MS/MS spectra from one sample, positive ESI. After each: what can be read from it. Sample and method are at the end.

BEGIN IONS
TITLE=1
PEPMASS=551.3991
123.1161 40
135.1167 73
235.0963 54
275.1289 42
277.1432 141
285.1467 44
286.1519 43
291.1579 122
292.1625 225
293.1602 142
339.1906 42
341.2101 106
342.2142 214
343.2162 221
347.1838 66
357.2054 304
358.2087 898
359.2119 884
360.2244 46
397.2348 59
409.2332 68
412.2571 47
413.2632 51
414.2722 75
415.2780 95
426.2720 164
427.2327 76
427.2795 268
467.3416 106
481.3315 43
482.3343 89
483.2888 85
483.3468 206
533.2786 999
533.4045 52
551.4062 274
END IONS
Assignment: Ion formula probably C36H53O4+. The selected precursor is its M+2 isotope peak. It comes off at 12.5 min.

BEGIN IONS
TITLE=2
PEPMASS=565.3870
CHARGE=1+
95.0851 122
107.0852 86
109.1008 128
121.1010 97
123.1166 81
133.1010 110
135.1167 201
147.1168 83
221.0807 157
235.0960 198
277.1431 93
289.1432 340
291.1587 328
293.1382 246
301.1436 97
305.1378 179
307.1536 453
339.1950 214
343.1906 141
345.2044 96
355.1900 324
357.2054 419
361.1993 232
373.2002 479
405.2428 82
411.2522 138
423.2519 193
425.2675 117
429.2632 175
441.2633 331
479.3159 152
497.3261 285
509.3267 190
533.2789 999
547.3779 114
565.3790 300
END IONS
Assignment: Composition C36H53O5+; not identified further. Likely class: Prenol lipids. Confidence 0.92. It comes off at 12.4 min.
Peak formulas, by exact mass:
547.3779: C36H51O4+
509.3267: C32H45O5+
497.3261: C31H45O5+
479.3159: C31H43O4+
441.2633: C27H37O5+
429.2632: C26H37O5+
425.2675: C27H37O4+
423.2519: C27H35O4+
411.2522: C26H35O4+
405.2428: C27H33O3+
373.2002: C22H29O5+
361.1993: C21H29O5+
357.2054: C22H29O4+
355.1900: C22H27O4+
345.2044: C21H29O4+
343.1906: C21H27O4+
339.1950: C22H27O3+
307.1536: C17H23O5+
305.1378: C17H21O5+
301.1436: C18H21O4+
293.1382: C16H21O5+
291.1587: C17H23O4+
289.1432: C17H21O4+
277.1431: C16H21O4+
235.0960: C13H15O4+
221.0807: C12H13O4+
147.1168: C11H15+
135.1167: C10H15+
133.1010: C10H13+
123.1166: C9H15+
121.1010: C9H13+
109.1008: C8H13+
107.0852: C8H11+
95.0851: C7H11+

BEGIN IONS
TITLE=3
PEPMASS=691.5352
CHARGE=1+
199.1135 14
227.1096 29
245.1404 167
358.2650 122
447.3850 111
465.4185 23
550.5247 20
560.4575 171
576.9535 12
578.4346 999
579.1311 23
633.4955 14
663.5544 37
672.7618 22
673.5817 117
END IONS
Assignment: Reads as inorganic or metal-containing ion. A better scan would help confirm this. Confidence 0.78. It comes off at 12.4 min.

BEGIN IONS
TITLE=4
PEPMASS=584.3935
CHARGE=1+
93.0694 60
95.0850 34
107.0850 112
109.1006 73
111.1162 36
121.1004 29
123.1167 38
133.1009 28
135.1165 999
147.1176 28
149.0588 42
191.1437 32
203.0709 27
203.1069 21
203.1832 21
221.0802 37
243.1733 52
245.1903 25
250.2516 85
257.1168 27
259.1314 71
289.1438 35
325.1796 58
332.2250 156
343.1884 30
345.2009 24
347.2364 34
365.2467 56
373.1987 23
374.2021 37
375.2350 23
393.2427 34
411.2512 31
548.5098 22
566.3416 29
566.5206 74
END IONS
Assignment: Tentative formulas, best first: C35H54NO6+, score 0.73. If C35H54NO6+: assigned ions: 365.2467 C25H33O2+, 325.1796 C21H25O3+, 259.1314 C16H19O3+, 250.2516 C17H32N+, 243.1733 C17H23O+, 149.0588 C9H9O2+, 135.1165 C10H15+, 109.1006 C8H13+, 107.0850 C8H11+, 93.0694 C7H9+. It comes off at 12.3 min.

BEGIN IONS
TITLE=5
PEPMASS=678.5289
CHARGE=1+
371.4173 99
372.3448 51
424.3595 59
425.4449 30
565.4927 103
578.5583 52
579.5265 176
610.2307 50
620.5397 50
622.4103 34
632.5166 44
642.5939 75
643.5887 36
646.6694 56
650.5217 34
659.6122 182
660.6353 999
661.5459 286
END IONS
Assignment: Reads as inorganic or metal-containing ion. Confidence 0.65. It comes off at 12.3 min.

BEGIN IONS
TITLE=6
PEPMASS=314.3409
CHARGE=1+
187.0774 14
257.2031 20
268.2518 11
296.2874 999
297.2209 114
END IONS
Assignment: Ion formula probably C20H44NO+. A better scan would help confirm this. Some main peaks are unassigned, so the spectrum may be mixed. It comes off at 12.2 min.

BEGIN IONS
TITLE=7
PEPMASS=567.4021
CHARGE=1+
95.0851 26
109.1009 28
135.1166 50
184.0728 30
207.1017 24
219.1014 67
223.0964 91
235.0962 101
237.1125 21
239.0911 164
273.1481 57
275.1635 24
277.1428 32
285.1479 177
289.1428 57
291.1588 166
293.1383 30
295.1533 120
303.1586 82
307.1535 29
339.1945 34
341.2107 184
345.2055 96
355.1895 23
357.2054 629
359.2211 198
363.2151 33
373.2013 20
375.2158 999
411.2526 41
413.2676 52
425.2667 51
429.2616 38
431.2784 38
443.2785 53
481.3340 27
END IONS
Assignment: C36H55O5+; most likely C36H54O5 as [M+H]+. No structure assigned. Likely class: Prenol lipids. Confidence 0.90. It comes off at 12.4 min.
Peak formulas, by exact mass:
443.2785: C27H39O5+
425.2667: C27H37O4+
413.2676: C26H37O4+
411.2526: C26H35O4+
375.2158: C22H31O5+
359.2211: C22H31O4+
357.2054: C22H29O4+
345.2055: C21H29O4+
341.2107: C22H29O3+
303.1586: C18H23O4+
295.1533: C16H23O5+
291.1588: C17H23O4+
289.1428: C17H21O4+
285.1479: C18H21O3+
273.1481: C17H21O3+
239.0911: C12H15O5+
235.0962: C13H15O4+
223.0964: C12H15O4+
219.1014: C13H15O3+
135.1166: C10H15+
Possible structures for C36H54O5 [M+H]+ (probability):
CCC(C)C(=O)C12C(=O)C3(CC=C(C)CCC=C(C)C)CC(CC(C(C)(C)O)C(CC=C(C)C)(C3=O)C1=O)C2(C)C (6%)
CCC(C)C(=O)C1C(=O)C2(CC=C(C)C)OC(=O)C(CC=C(C)CCC=C(C)C)(CC(CC=C(C)C)C1(C)C)C2=O (4%)
none of these (90%)

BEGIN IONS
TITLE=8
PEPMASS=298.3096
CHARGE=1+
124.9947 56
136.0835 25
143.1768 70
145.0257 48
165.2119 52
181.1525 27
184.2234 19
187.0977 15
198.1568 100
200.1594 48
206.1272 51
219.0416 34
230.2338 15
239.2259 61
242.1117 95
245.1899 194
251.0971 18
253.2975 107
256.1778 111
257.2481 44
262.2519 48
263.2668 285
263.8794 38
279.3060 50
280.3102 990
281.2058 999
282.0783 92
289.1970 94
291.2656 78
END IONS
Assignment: Ion formula probably C19H40NO+. Some main peaks are unassigned, so the spectrum may be mixed. It comes off at 12.6 min.

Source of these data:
Source given for the study: soil microbial community
Instrument: LTQ Orbitrap Velos Pro
Treatment: rewetting with water to 19% gravimetric water
Time: 10 min after wet-up
Material: arid grassland soil
Method: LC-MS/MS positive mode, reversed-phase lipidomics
Study: Influence of drought and wet-up on the soil lipidome (PNNL Soils SFA)
MassIVE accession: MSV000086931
